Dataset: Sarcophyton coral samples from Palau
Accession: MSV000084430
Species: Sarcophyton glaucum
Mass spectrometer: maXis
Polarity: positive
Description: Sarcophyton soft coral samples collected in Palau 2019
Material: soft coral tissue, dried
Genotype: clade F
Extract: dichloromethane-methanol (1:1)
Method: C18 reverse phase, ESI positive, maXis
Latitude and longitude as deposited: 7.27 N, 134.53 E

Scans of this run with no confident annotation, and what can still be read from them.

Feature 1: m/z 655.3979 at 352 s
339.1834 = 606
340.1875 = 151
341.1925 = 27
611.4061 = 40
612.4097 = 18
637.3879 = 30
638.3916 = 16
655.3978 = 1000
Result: Ion C40H56NaO6+, likely [M+Na]+ of C40H56O6; structure open.

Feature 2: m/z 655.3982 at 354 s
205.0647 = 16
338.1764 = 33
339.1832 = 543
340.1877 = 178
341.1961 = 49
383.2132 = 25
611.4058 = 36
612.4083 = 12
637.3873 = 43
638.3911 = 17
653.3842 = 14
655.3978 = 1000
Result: Ion C40H56NaO6+, likely [M+Na]+ of C40H56O6; structure open.

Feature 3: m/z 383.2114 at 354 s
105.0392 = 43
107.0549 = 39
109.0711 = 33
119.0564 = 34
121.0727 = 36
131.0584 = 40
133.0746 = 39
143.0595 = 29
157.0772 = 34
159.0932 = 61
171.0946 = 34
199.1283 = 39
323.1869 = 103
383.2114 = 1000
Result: Not annotated.

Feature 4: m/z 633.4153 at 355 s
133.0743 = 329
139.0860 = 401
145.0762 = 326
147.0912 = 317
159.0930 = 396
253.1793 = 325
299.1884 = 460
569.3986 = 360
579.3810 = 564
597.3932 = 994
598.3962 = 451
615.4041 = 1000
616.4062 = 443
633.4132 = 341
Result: Composition C40H57O6+; not identified further. Another ion of the same compound would help confirm this. Much of the strong signal is not assigned to this ion.

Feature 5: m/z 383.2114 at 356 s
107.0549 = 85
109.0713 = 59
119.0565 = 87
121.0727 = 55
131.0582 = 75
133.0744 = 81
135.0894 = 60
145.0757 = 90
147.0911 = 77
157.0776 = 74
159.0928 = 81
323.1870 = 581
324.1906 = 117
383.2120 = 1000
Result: By mass alone: 145.0757 C9H9N2+.

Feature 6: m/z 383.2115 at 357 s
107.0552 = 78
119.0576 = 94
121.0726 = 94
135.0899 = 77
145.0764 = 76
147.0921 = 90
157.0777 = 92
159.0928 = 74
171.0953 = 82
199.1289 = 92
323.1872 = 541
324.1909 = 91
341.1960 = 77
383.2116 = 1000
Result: By mass alone: 145.0764 C9H9N2+.

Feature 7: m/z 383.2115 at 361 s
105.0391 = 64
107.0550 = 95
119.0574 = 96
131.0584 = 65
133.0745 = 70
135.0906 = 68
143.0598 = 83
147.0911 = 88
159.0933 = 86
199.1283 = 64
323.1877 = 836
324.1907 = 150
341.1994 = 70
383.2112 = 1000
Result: By mass alone: 143.0598 C9H7N2+.

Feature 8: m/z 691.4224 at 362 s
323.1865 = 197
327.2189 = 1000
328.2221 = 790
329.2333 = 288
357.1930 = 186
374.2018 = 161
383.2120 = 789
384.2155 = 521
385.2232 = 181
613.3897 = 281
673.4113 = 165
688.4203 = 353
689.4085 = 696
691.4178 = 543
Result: Best ion formula, uncertain: C42H59O8+. This scan alone may not settle the call.

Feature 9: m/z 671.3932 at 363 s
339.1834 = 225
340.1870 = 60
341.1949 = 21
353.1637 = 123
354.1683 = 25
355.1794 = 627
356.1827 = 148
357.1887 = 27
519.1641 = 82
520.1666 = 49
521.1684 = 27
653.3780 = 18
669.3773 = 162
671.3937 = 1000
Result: Best ion formula, uncertain: C40H56NaO7+. Another ion of the same compound would help confirm this.

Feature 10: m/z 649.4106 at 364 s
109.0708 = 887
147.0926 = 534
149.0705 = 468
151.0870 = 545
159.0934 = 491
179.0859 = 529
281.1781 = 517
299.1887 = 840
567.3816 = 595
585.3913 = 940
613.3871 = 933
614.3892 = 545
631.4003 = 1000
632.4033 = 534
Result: Best ion formula, uncertain: C40H57O7+. This scan alone may not settle the call. Much of the strong signal is not assigned to this ion.

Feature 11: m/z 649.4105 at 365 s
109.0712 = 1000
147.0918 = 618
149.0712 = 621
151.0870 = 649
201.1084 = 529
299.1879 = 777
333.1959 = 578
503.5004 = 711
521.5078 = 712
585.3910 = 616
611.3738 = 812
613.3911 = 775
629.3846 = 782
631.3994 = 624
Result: Best ion formula, uncertain: C40H57O7+. This scan alone may not settle the call. Much of the strong signal is not assigned to this ion.

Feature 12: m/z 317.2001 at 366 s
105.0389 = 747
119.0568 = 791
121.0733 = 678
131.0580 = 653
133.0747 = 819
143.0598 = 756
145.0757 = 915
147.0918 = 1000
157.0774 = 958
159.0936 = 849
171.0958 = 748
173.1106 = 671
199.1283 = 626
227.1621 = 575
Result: By mass alone: 145.0757 C9H9N2+, 143.0598 C9H7N2+.

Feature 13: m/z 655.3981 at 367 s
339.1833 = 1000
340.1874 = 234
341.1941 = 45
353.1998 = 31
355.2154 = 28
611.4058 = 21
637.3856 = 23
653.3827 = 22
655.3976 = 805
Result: Composition C40H56NaO6+; not identified further.

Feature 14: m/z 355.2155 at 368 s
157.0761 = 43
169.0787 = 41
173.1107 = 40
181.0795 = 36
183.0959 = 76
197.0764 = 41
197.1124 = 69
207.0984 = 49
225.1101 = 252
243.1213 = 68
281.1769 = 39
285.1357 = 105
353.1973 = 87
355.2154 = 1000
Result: By mass alone: 157.0761 C10H9N2+.

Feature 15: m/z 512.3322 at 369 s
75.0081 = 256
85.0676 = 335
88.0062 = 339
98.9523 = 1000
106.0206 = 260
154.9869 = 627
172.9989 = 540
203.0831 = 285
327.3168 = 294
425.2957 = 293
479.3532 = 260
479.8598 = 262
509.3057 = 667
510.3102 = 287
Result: By mass alone: 75.0081 C2H3O3+.

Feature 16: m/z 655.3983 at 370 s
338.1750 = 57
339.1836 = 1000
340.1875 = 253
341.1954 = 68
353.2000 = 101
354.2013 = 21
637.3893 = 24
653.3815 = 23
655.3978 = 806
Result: Composition C40H56NaO6+; not identified further. Much of the strong signal is not assigned to this ion.

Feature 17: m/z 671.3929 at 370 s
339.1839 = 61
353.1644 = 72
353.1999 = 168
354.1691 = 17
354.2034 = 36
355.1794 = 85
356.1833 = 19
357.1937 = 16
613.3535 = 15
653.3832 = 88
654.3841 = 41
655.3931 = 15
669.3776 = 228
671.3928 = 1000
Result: Best ion formula, uncertain: C40H56NaO7+. Another ion of the same compound would help confirm this.

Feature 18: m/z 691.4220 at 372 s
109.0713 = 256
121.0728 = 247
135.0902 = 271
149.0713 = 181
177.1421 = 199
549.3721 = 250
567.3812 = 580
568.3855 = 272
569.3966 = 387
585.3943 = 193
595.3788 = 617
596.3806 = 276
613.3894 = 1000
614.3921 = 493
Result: Best ion formula, uncertain: C42H59O8+. This scan alone may not settle the call.

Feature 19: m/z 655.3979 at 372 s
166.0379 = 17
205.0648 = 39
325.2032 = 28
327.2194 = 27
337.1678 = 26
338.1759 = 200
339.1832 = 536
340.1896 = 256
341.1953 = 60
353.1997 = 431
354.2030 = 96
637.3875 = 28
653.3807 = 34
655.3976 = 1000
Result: Ion C40H56NaO6+, likely [M+Na]+ of C40H56O6; structure open.

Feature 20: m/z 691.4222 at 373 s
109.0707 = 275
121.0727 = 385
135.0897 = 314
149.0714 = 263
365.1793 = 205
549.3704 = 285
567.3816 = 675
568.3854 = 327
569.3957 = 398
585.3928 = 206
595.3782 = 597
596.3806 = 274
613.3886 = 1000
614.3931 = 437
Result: Best ion formula, uncertain: C42H59O8+. This scan alone may not settle the call. Much of the strong signal is not assigned to this ion.

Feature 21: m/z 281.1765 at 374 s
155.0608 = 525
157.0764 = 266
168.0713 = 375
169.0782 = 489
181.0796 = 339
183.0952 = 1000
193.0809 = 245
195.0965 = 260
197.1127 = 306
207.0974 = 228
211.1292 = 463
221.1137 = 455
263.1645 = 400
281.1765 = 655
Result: Precursor loses H2O to 263.1645. By mass alone: 157.0764 C10H9N2+, 155.0608 C10H7N2+.

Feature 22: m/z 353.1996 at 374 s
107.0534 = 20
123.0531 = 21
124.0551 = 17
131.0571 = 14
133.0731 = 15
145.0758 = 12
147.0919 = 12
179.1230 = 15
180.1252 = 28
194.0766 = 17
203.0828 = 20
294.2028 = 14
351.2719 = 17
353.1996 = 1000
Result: By mass alone: 145.0758 C9H9N2+.

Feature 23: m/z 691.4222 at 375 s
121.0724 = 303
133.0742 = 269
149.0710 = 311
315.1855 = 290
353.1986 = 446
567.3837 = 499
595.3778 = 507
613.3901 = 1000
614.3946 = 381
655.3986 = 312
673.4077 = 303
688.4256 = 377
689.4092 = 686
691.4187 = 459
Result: Best ion formula, uncertain: C42H59O8+. This scan alone may not settle the call.

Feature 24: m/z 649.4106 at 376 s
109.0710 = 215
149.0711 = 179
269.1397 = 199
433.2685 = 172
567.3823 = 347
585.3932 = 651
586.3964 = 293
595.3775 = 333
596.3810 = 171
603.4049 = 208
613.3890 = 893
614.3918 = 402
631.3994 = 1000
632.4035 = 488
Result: Best ion formula, uncertain: C40H57O7+.

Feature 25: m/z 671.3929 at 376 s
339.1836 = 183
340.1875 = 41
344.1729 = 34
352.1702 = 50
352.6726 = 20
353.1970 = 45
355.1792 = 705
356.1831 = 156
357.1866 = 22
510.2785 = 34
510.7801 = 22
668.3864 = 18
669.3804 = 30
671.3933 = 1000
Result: Best ion formula, uncertain: C40H56NaO7+. Another ion of the same compound would help confirm this.

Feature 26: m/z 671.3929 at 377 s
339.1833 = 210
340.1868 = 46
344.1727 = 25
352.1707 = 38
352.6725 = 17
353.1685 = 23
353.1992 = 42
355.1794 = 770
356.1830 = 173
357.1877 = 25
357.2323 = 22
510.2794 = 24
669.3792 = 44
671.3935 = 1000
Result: Best ion formula, uncertain: C40H56NaO7+. Another ion of the same compound would help confirm this.

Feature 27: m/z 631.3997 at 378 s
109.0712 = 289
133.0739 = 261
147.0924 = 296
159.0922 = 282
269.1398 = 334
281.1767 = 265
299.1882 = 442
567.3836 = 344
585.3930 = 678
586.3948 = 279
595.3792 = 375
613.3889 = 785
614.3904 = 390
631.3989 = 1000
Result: Best ion formula, uncertain: C40H55O6+. Another ion of the same compound would help confirm this.

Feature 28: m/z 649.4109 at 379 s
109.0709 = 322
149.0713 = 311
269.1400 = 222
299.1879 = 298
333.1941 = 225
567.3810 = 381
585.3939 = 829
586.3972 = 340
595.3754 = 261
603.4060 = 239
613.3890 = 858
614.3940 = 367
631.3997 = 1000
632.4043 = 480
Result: Best ion formula, uncertain: C40H57O7+.

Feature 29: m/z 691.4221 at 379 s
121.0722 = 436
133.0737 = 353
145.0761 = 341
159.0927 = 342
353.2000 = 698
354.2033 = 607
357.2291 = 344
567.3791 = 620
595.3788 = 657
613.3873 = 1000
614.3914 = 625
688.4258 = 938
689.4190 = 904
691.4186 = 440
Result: Best ion formula, uncertain: C42H59O8+. This scan alone may not settle the call. Much of the strong signal is not assigned to this ion.
